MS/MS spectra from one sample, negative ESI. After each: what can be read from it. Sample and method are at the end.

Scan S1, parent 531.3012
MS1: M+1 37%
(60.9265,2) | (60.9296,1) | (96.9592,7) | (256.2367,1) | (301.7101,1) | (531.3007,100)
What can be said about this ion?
Ion C27H47O8S-, likely [M-H]- of C27H48O8S; structure open. Retention time: 187 s.

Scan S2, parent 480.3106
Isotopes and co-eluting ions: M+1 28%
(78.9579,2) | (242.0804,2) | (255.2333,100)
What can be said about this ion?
Ion C23H47NO7P-, likely [M-H]- of C23H48NO7P; structure open. Class: Glycerophospholipids. Retention time: 185 s.
Possible structures for C23H48NO7P [M-H]- (probability): CCCCCCCCCCCCCCCC(=O)OCC(O)COP(=O)(O)OCCN(C)C, p=30%; other, p=70%
Fragment ions: 255.2333 = C16H31O2-

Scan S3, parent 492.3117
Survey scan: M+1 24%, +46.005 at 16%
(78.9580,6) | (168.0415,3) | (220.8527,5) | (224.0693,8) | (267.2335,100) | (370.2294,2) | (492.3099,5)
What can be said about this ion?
Ion C24H47NO7P-, likely [M-H]- of C24H48NO7P; structure open. Retention time: 178 s.
Possible structures for C24H48NO7P [M-H]- (probability): CCCCCCCC=CCCCCCCCC(=O)OCC(O)COP(=O)(O)OCCN(C)C (in silico), p=10%; CCCCCCC1CC1CCCCCCCC(=O)OCC(O)COP(=O)(O)OCCN(C)C (in silico), p=5%; other, p=85%
Fragment ions: 267.2335 = C17H31O2-; 492.3099 = C24H47NO7P- (precursor)

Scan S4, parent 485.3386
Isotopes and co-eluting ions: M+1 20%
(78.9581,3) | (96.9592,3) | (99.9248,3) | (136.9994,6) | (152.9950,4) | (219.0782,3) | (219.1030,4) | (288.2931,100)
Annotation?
Tentative formulas, best first: C29H45N2O4- (58% of fragment height). If right, neutral C29H46N2O4, [M-H]-. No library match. Retention time: 200 s.

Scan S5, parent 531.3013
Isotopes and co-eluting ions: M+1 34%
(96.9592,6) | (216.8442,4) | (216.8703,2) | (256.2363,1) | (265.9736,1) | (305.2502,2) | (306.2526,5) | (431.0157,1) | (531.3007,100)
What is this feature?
Tentative composition C27H47O8S-. A better scan would help confirm this. Retention time: 177 s.

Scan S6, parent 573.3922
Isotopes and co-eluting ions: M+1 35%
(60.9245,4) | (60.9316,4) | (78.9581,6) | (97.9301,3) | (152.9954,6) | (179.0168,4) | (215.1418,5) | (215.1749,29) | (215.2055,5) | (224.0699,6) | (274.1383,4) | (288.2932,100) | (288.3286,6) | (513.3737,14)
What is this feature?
Neutral losses: C2H4O2 to 513.3737. Tentative formulas, best first: C33H53N2O6- (47% of fragment height). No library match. Retention time: 196 s.

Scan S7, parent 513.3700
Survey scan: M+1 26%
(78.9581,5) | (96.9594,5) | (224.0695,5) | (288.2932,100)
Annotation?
Tentative formulas, best first: C23H53N4O6S- (64% of fragment height). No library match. Retention time: 196 s.

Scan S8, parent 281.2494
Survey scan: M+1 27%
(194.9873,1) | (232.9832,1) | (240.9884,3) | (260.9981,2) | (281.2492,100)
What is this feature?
Ion formula C18H33O2-; adduct and structure open. A better scan would help confirm this. Retention time: 215 s.

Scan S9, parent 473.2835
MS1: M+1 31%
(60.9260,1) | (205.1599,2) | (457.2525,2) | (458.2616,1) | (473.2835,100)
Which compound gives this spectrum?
Tentative composition C28H42O4P-. A better scan would help confirm this. Retention time: 197 s.
Possible structures for C28H43O4P [M-H]- (probability): CC(C)(C)CC(C)(C)c1ccc(OP(=O)(O)Oc2ccc(C(C)(C)CC(C)(C)C)cc2)cc1, p=28%; bis(2,4-ditert-butylphenyl) hydrogen phosphate, CC(C)(C)c1ccc(OP(=O)(O)Oc2ccc(C(C)(C)C)cc2C(C)(C)C)c(C(C)(C)C)c1, p=6%; bis(4-octylphenyl) hydrogen phosphate, CCCCCCCCc1ccc(OP(=O)(O)Oc2ccc(CCCCCCCC)cc2)cc1, p=5%; bis(2,3-dibutylphenyl) hydrogen phosphate, CCCCc1cccc(OP(=O)(O)Oc2cccc(CCCC)c2CCCC)c1CCCC, p=4%; bis(2,6-dibutylphenyl) hydrogen phosphate, CCCCc1cccc(CCCC)c1OP(=O)(O)Oc1c(CCCC)cccc1CCCC, p=3%; other, p=54%
Fragment ions: 205.1599 = C14H21O-; 457.2525 = C27H38O4P-; 458.2616 = C27H39O4P-•; 473.2835 = C28H42O4P- (precursor)

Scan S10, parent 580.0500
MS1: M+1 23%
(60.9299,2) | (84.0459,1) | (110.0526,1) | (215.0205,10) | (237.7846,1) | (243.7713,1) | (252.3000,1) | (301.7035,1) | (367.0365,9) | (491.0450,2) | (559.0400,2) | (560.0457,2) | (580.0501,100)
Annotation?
Neutral losses: HF to 560.0457. Low-mass fragments fit 84.0459 C4H6NO-. Formula: undetermined. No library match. Retention time: 210 s.

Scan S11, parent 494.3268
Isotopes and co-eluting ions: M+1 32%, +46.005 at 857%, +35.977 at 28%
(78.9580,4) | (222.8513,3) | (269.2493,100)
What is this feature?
Ion C24H49NO7P-, likely [M-H]- of C24H50NO7P; structure open. Retention time: 208 s.
Fragment ions: 269.2493 = C17H33O2-

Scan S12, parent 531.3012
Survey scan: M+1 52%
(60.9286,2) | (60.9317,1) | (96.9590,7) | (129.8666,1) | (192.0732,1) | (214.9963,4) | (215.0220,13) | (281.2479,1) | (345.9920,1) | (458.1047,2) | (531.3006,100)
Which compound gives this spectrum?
Tentative composition C27H47O8S-. Retention time: 198 s.

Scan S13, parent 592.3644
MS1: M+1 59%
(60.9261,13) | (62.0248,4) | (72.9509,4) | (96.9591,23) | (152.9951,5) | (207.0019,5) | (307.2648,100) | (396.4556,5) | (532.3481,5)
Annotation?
A weak lead: LPC 20:2, C28H54NO7P, [M+HCOO]-. A better scan would help confirm this. Retention time: 201 s.
Fragment ions: 62.0248 = CH4NO2-; 307.2648 = C20H35O2-

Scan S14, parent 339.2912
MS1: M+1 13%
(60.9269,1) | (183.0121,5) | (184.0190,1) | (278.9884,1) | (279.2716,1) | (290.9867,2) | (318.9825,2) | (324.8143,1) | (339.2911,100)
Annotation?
Tentative composition C21H39O3-. A better scan would help confirm this. Retention time: 188 s.

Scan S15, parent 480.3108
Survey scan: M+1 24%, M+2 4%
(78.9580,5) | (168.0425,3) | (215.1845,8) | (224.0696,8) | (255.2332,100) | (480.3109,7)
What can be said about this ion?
Ion C23H47NO7P-, likely [M-H]- of C23H48NO7P; structure open. Retention time: 206 s.
Possible structures for C23H48NO7P [M-H]- (probability): CCCCCCCCCCCCCCCC(=O)OCC(O)COP(=O)(O)OCCN(C)C, p=30%; other, p=70%
Fragment ions: 224.0696 = C7H15NO5P-; 255.2332 = C16H31O2-; 480.3109 = C23H47NO7P- (precursor)

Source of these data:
Species: Danio rerio
Mass spectrometer: Thermo Q Exactive HF-X Orbitrap
Genotype: tango2 mutant
Time: 4 weeks
Method: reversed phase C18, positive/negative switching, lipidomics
Material: muscle
Sample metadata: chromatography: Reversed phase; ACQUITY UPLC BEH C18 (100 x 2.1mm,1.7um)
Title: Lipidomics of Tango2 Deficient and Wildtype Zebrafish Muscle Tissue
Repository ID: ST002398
